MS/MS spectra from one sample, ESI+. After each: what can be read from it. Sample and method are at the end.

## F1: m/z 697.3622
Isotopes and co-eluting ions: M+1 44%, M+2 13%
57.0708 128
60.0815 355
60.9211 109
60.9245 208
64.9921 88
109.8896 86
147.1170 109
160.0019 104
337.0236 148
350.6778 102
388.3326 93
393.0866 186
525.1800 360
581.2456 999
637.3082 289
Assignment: Fragments with one fitting formula: 147.1170 C11H15+, 60.0815 C3H10N+. Formula: undetermined. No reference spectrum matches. Retention 192 s.

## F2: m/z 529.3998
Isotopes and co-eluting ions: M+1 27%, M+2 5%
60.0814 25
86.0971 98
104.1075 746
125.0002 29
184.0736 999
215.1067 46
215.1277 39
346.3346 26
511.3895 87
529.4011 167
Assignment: Fragments with one fitting formula: 104.1075 C5H14NO+, 86.0971 C5H12N+. Formula: undetermined. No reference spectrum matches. Retention 219 s.

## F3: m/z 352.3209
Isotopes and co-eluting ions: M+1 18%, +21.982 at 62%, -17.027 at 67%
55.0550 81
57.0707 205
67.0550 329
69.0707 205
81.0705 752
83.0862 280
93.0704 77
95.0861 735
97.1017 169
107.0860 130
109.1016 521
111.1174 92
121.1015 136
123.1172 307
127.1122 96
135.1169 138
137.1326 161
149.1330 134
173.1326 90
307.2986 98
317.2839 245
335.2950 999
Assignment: Tentatively the lipid FA 22:3 (C22H38O2, [M+NH4]+). Retention 216 s.
Assigned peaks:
- 55.0550 = C4H7+
- 57.0707 = C4H9+
- 67.0550 = C5H7+
- 69.0707 = C5H9+
- 81.0705 = C6H9+
- 83.0862 = C6H11+
- 93.0704 = C7H9+
- 95.0861 = C7H11+
- 97.1017 = C7H13+
- 107.0860 = C8H11+
- 109.1016 = C8H13+
- 111.1174 = C8H15+
- 121.1015 = C9H13+
- 123.1172 = C9H15+
- 127.1122 = C8H15O+
- 135.1169 = C10H15+
- 137.1326 = C10H17+
- 149.1330 = C11H17+
- 173.1326 = C13H17+
- 335.2950 = C22H39O2+ loss of NH3

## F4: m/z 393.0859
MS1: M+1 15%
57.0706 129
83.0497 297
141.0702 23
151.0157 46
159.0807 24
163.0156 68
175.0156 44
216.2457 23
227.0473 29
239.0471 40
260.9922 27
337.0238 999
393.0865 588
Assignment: Neutral losses: C4H8 to 337.0238. Fragments with one fitting formula: 83.0497 C5H7O+, 57.0706 C4H9+. Formula: undetermined. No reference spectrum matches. Retention 194 s.

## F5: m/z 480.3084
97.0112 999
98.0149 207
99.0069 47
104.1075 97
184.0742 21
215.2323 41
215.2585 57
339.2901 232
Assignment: Tentative composition C23H47NO7P+. This scan alone may not settle the call. Much of the strong signal is not assigned to this ion. The spectrum may be mixed. Retention 211 s.

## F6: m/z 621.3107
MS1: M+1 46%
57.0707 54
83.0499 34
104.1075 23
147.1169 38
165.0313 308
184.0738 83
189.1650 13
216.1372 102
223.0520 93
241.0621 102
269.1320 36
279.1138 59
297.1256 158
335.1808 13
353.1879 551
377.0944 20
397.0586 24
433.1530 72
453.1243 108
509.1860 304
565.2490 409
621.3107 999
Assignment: C33H51O7P2+; most likely C33H50O7P2 as [M+H]+. No structure assigned. Retention 217 s.
Ranked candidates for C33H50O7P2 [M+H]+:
- CC(C)(C)c1ccc(OP2(=O)OCC3(CO2)COP(=O)(c2ccc(C(C)(C)C)cc2C(C)(C)C)OC3)c(C(C)(C)C)c1 (in silico), p=8%
- CC(C)(C)c1ccc(OP2OCC3(CO2)COP(=O)(Oc2ccc(C(C)(C)C)cc2C(C)(C)C)OC3)c(C(C)(C)C)c1, p=8%
- not listed, p=84%
Assigned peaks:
- 57.0707 = C4H9+
- 83.0499 = C5H7O+
- 147.1169 = C11H15+
- 165.0313 = C5H10O4P+
- 184.0738 = C9H12O4+•
- 223.0520 = C11H12O3P+
- 269.1320 = C14H22O3P+
- 279.1138 = C8H25O6P2+
- 297.1256 = C15H22O4P+
- 353.1879 = C19H30O4P+
- 453.1243 = C21H27O7P2+
- 509.1860 = C25H35O7P2+
- 565.2490 = C29H43O7P2+ loss of C4H8
- 621.3107 = precursor

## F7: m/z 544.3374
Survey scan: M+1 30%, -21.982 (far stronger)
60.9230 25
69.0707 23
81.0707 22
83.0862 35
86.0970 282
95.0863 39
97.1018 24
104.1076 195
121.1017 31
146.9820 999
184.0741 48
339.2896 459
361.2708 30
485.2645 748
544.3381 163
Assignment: Likely the lipid LPC 18:1 (C26H52NO7P, [M+Na]+). Retention 200 s.
Assigned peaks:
- 86.0970 = C5H12N+
- 104.1076 = C5H14NO+
- 146.9820 = C2H5NaO4P+
- 485.2645 = C23H43NaO7P+ loss of C3H9N
- 544.3381 = precursor

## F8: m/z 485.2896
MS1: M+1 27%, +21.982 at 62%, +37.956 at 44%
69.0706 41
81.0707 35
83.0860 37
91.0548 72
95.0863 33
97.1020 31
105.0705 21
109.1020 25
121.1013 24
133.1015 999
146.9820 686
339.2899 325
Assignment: The ion is C29H41O6+. This scan alone may not settle the call. Retention 196 s.

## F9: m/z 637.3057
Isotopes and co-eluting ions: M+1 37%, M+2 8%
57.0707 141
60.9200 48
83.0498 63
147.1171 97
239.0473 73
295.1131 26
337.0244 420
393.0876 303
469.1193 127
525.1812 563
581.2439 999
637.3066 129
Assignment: Tentatively CC(C)(C)c1ccc(OP2(=O)OCC3(CO2)COP(=O)(Oc2ccc(C(C)(C)C)cc2C(C)(C)C)OC3)c(C(C)(C)C)c1 or a related isomer (C33H50O8P2, [M+H]+). Retention 211 s.
Ranked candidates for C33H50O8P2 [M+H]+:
- CC(C)(C)c1ccc(OP2(=O)OCC3(CO2)COP(=O)(Oc2ccc(C(C)(C)C)cc2C(C)(C)C)OC3)c(C(C)(C)C)c1, p=46%
- not listed, p=54%
Assigned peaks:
- 57.0707 = C4H9+
- 83.0498 = C5H7O+
- 147.1171 = C11H15+
- 239.0473 = C11H12O4P+
- 337.0244 = C11H15O8P2+
- 393.0876 = C15H23O8P2+
- 469.1193 = C21H27O8P2+
- 525.1812 = C25H35O8P2+
- 581.2439 = C29H43O8P2+ loss of C4H8
- 637.3066 = precursor

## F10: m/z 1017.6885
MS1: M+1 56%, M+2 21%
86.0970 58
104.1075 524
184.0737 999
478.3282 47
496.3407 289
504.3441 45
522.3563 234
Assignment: Fragments with one fitting formula: 104.1075 C5H14NO+, 86.0970 C5H12N+. Formula: undetermined. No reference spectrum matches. Retention 206 s.

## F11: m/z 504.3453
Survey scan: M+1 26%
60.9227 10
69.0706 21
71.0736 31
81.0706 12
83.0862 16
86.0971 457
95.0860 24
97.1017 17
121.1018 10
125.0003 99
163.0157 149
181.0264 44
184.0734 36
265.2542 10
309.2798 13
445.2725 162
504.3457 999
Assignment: Tentative composition C26H51NO6P+. Retention 213 s.
Assigned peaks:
- 69.0706 = C5H9+
- 86.0971 = C5H12N+
- 95.0860 = C7H11+
- 125.0003 = C2H6O4P+
- 163.0157 = C5H8O4P+
- 181.0264 = C5H10O5P+
- 184.0734 = C5H15NO4P+
- 445.2725 = C23H42O6P+ loss of C3H9N
- 504.3457 = precursor

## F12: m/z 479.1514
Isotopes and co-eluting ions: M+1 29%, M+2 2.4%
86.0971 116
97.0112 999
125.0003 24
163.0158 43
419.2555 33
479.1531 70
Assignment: Fragments with one fitting formula: 86.0971 C5H12N+. Formula candidates: C26H24N4NaO2S+ (score 0.13, explains 91%). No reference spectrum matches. Retention 192 s.

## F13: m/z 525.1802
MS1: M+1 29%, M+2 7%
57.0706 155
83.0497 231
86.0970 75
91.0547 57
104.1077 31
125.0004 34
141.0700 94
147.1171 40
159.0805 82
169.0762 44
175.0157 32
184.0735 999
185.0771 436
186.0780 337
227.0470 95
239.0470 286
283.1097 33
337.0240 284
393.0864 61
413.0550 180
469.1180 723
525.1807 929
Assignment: Neutral losses: C4H8 to 469.1180. Fragments with one fitting formula: 141.0700 C11H9+, 91.0547 C7H7+, 86.0970 C5H12N+, 83.0497 C5H7O+, 57.0706 C4H9+. Formula: undetermined. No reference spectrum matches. Retention 194 s.

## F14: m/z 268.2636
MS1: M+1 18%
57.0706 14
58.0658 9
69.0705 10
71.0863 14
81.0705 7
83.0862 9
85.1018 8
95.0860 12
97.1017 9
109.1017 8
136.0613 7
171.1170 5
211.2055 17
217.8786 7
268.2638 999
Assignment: The ion is C17H34NO+. Retention 222 s.
Assigned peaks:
- 57.0706 = C4H9+
- 58.0658 = C3H8N+
- 69.0705 = C5H9+
- 71.0863 = C5H11+
- 81.0705 = C6H9+
- 83.0862 = C6H11+
- 85.1018 = C6H13+
- 95.0860 = C7H11+
- 97.1017 = C7H13+
- 109.1017 = C8H13+
- 268.2638 = precursor

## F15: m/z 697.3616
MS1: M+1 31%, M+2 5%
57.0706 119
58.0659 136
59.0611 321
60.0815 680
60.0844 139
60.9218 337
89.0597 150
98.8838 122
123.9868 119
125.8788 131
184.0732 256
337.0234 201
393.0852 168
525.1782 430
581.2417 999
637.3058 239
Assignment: Fragments with one fitting formula: 89.0597 C4H9O2+, 60.0815 C3H10N+, 59.0611 C2H7N2+, 58.0659 C3H8N+, 57.0706 C4H9+. Formula: undetermined. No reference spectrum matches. Retention 220 s.

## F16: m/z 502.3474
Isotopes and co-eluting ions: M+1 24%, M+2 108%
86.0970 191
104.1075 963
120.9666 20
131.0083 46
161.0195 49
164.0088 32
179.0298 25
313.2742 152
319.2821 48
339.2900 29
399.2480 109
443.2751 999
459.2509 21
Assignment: Neutral losses: C3H9N to 443.2751. Fragments with one fitting formula: 104.1075 C5H14NO+, 86.0970 C5H12N+. Formula: undetermined. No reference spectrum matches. Retention 202 s.

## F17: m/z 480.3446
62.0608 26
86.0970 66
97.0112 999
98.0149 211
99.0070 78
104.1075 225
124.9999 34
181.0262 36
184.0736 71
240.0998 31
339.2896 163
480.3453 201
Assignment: C24H51NO6P+; most likely C24H50NO6P as [M+H]+. No structure assigned. Much of the strong signal is not assigned to this ion. The spectrum may be mixed. Retention 216 s.

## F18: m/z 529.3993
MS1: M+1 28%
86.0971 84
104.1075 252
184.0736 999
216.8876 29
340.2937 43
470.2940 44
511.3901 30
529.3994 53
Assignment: Formula candidates: C32H53N2O4+ (score 0.70, explains 72%). If C32H53N2O4+: assigned ions: 104.1075 C5H14NO+, 86.0971 C5H12N+. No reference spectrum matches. Retention 195 s.

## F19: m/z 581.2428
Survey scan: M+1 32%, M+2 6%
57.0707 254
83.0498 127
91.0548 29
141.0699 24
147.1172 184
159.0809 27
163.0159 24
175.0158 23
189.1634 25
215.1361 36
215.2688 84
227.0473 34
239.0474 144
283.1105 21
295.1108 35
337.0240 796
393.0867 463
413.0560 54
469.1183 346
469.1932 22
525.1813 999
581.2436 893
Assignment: Neutral losses: C4H8 to 525.1813. Fragments with one fitting formula: 147.1172 C11H15+, 83.0498 C5H7O+, 57.0707 C4H9+. Formula: undetermined. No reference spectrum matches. Retention 212 s.

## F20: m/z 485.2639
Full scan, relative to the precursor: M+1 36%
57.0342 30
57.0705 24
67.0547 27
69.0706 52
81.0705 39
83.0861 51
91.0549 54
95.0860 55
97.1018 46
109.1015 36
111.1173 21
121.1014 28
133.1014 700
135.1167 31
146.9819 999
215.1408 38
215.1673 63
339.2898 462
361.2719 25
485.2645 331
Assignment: Tentative composition C23H43NaO7P+. This ion alone may not settle the call. Retention 199 s.
Assigned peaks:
- 69.0706 = C5H9+
- 83.0861 = C6H11+
- 91.0549 = C7H7+
- 95.0860 = C7H11+
- 97.1018 = C7H13+
- 133.1014 = C10H13+
- 146.9819 = C2H5NaO4P+
- 339.2898 = C21H39O3+
- 485.2645 = precursor

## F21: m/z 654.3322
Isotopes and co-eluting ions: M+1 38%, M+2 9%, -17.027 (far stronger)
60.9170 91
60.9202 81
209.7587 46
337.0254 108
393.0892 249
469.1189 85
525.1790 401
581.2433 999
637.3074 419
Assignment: [M+NH4]+ of C33H50O8P2; best candidate, uncertain: CC(C)(C)c1ccc(OP2(=O)OCC3(CO2)COP(=O)(Oc2ccc(C(C)(C)C)cc2C(C)(C)C)OC3)c(C(C)(C)C)c1. Retention 213 s.
Ranked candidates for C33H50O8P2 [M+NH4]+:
- CC(C)(C)c1ccc(OP2(=O)OCC3(CO2)COP(=O)(Oc2ccc(C(C)(C)C)cc2C(C)(C)C)OC3)c(C(C)(C)C)c1, p=65%
- not listed, p=35%
Assigned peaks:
- 337.0254 = C11H15O8P2+
- 393.0892 = C15H23O8P2+
- 469.1189 = C21H27O8P2+
- 581.2433 = C29H43O8P2+ loss of C4H11N
- 637.3074 = C33H51O8P2+ loss of NH3

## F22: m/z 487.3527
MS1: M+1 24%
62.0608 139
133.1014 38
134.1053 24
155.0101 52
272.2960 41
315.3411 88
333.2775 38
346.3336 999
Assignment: Formula candidates: C29H47N2O4+ (score 0.51, explains 68%). If C29H47N2O4+: peaks explained: 272.2960 C17H38NO+, 155.0101 C5H3N2O4+, 62.0608 C2H8NO+. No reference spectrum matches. Retention 211 s.

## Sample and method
Sample origin: Danio rerio
Instrument: Thermo Q Exactive HF-X Orbitrap
Study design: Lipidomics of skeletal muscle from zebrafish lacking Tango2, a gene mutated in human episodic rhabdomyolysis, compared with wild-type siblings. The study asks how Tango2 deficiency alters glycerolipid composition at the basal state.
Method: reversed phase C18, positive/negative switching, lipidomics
Material: muscle
Time: 4 weeks
Genotype: tango2 mutant
Sample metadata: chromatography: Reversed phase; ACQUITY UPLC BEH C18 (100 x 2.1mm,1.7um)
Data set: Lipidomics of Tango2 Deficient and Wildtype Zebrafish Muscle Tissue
